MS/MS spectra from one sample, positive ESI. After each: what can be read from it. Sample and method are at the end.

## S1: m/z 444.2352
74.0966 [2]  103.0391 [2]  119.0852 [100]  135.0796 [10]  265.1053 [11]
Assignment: Small ions: 119.0852 C9H11+. Retention time: 18.5 min.

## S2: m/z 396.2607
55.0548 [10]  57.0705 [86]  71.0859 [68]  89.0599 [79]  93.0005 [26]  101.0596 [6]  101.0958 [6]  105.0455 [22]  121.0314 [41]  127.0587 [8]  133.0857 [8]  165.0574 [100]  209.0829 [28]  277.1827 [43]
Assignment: Small ions: 89.0599 C4H9O2+, 71.0859 C5H11+, 55.0548 C4H7+. Commonly read as 89.0599 (polyethylene glycol unit), though other structures fit. Retention time: 18.6 min.

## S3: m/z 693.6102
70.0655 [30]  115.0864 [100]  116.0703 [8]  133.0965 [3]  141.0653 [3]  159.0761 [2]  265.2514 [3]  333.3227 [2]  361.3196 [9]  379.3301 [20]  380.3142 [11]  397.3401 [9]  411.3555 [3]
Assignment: Main product ions: 379.3301 C23H43N2O2+, 115.0864 C5H11N2O+, 70.0655 C4H8N+. C42H81N2O5+; most likely C42H80N2O5 as [M+H]+. No structure assigned. Retention time: 18.9 min.
Possible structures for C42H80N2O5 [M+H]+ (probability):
CCCCCCCCCCCCCCCC(CC(=O)NC(CCCN)C(=O)O)OC(=O)CCCCCCCCCC1CC1CCCCCC 24%
CCCCCCCCCC=CCCCCCCCC(=O)OC(CCCCCCCCC)CCCCCCCC(=O)NC(CCCN)C(=O)O 3%
CCCCCCCCC=CCCCCCCCCC(=O)OC(CCCCCCCCCCCCCCC)CC(=O)NC(CCCN)C(=O)O (in silico) 3%
not listed 70%

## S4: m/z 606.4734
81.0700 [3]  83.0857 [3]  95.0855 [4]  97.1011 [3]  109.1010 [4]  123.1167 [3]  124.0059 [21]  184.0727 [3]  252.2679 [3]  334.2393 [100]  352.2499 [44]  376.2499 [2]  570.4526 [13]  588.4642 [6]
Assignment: Losses from the precursor: 2 H2O to 570.4526. Main product ions: 588.4642 C33H66NO5S+, 570.4526 C33H64NO4S+, 352.2499 C17H38NO4S+, 334.2393 C17H36NO3S+, 124.0059 C2H6NO3S+, 109.1010 C8H13+. C33H68NO6S+; most likely C33H67NO6S as [M+H]+. No structure assigned. Retention time: 18.9 min.
Possible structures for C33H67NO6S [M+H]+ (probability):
CC(C)CCCCCCCCCCCC(O)C(=O)NC(CS(=O)(=O)O)C(O)CCCCCCCCCCCC(C)C (in silico) 7%
CCCCCCCCCCCCCCC(O)C(=O)NC(CS(=O)(=O)O)C(O)CCCCCCCCCCCCCC 4%
not listed 89%

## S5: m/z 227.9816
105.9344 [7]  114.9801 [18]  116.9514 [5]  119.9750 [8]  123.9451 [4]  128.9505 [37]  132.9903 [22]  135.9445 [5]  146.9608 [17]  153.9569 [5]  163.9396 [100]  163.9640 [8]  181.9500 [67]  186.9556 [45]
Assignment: Reads as inorganic or metal-containing ion. Retention time: 19.3 min.

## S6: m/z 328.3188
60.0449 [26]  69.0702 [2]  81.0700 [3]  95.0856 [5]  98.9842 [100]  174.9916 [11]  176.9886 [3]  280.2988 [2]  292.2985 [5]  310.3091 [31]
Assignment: Losses from the precursor: H2O to 310.3091. Fragments: 310.3091 C20H40NO+, 292.2985 C20H38N+, 95.0856 C7H11+, 60.0449 C2H6NO+. C20H42NO2+; most likely C20H41NO2 as [M+H]+. No structure assigned. Much of the strong signal is not assigned to this ion. Retention time: 19.4 min.

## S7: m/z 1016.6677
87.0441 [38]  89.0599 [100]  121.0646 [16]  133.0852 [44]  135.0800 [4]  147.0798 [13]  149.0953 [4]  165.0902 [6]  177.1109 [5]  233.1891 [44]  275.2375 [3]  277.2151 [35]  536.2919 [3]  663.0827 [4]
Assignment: Fragment formulas: 233.1891 C16H25O+, 133.0852 C6H13O3+, 89.0599 C4H9O2+. C50H98NO19+; most likely C50H94O19 as [M+NH4]+. No structure assigned. Retention time: 19.4 min.
Possible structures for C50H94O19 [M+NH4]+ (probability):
CC(C)(C)CC(C)(C)c1ccc(OCCOCCOCCOCCOCCOCCOCCOCCOCCOCCOCCOCCOCCOCCOCCOCCOCCOCCO)cc1 48%
CCCCCCCCc1ccc(OCCOCCOCCOCCOCCOCCOCCOCCOCCOCCOCCOCCOCCOCCOCCOCCOCCOCCO)cc1 21%
not listed 31%

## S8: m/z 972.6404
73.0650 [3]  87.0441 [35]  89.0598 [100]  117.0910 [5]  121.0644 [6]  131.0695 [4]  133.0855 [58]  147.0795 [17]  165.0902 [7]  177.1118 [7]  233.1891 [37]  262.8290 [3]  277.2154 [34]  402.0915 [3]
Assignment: Fragments: 133.0855 C6H13O3+, 89.0598 C4H9O2+. Ion formula probably C48H94NO18+. Retention time: 19.5 min.
Possible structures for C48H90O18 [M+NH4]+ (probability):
CC(C)(C)CC(C)(C)c1ccc(OCCOCCOCCOCCOCCOCCOCCOCCOCCOCCOCCOCCOCCOCCOCCOCCOCCO)cc1 41%
CCCCCCCCc1ccc(OCCOCCOCCOCCOCCOCCOCCOCCOCCOCCOCCOCCOCCOCCOCCOCCOCCO)cc1 9%
not listed 50%

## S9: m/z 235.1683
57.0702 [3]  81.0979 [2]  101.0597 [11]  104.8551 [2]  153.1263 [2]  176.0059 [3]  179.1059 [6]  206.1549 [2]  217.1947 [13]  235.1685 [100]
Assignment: Losses from the precursor: C4H8 to 179.1059. C15H23O2+; most likely C15H22O2 as [M+H]+. No structure assigned. This scan alone may not settle the call. Retention time: 19.5 min.

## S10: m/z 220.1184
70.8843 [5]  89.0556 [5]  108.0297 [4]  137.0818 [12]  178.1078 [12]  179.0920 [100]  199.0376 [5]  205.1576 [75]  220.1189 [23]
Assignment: Losses from the precursor: C2H2O to 178.1078. Fragment formulas: 179.0920 C8H11N4O+, 137.0818 C6H9N4+. Ion formula probably C10H14N5O+. Retention time: 19.7 min.

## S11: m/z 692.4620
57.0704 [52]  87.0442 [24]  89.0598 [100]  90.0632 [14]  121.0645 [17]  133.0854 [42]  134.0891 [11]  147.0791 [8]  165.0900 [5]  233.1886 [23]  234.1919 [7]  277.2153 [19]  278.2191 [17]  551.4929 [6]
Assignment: C36H67O12+; most likely C36H66O12 as [M+H]+. No structure assigned. What was isolated is the M+1 isotope of that ion. Retention time: 19.9 min.

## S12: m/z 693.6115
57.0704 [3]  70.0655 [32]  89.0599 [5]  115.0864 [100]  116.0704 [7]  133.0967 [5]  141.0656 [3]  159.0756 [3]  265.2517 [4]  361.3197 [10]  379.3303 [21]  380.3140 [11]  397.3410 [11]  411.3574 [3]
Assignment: Fragments: 115.0864 C5H11N2O+, 70.0655 C4H8N+. C42H81N2O5+; most likely C42H80N2O5 as [M+H]+. No structure assigned. Retention time: 19.9 min.
Possible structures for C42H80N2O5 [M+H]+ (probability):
CCCCCCCCCCCCCCCC(CC(=O)NC(CCCN)C(=O)O)OC(=O)CCCCCCCCCC1CC1CCCCCC 24%
CCCCCCCCCC=CCCCCCCCC(=O)OC(CCCCCCCCC)CCCCCCCC(=O)NC(CCCN)C(=O)O 3%
CCCCCCCCC=CCCCCCCCCC(=O)OC(CCCCCCCCCCCCCCC)CC(=O)NC(CCCN)C(=O)O (in silico) 3%
not listed 70%

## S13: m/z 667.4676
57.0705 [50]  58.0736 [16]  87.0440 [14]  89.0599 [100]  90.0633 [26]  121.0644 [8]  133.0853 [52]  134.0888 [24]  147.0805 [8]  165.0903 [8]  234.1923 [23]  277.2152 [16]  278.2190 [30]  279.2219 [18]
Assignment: Small ions: 121.0644 C8H9O+, 89.0599 C4H9O2+, 87.0440 C4H7O2+. Commonly read as 89.0599 (polyethylene glycol unit), though other structures fit. Retention time: 20.0 min.

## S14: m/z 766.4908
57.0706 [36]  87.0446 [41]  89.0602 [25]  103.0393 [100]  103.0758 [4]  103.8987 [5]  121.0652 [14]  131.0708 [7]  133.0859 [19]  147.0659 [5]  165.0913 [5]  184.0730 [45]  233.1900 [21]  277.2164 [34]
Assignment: Small ions: 133.0859 C6H13O3+, 103.0393 C4H7O3+, 89.0602 C4H9O2+. Commonly read as 133.0859 (polyethylene glycol unit), 89.0602 (polyethylene glycol unit), though other structures fit. Retention time: 20.0 min.

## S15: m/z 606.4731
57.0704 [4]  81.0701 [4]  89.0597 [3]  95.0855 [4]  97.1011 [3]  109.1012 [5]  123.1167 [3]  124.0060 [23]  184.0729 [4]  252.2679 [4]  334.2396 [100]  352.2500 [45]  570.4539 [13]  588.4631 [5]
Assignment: Losses from the precursor: 2 H2O to 570.4539. Fragments: 352.2500 C17H38NO4S+, 334.2396 C17H36NO3S+. C33H68NO6S+; most likely C33H67NO6S as [M+H]+. No structure assigned. Retention time: 20.1 min.
Possible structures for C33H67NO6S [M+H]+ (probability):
CC(C)CCCCCCCCCCCC(O)C(=O)NC(CS(=O)(=O)O)C(O)CCCCCCCCCCCC(C)C (in silico) 7%
CCCCCCCCCCCCCCC(O)C(=O)NC(CS(=O)(=O)O)C(O)CCCCCCCCCCCCCC 4%
not listed 89%

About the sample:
Organism: Erythrobacter vulgaris
Mass spectrometer: Q Exactive Plus
Preparation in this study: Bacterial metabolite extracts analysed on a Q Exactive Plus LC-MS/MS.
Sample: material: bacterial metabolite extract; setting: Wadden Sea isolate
Study: microbeMASST submission MPI Bremen
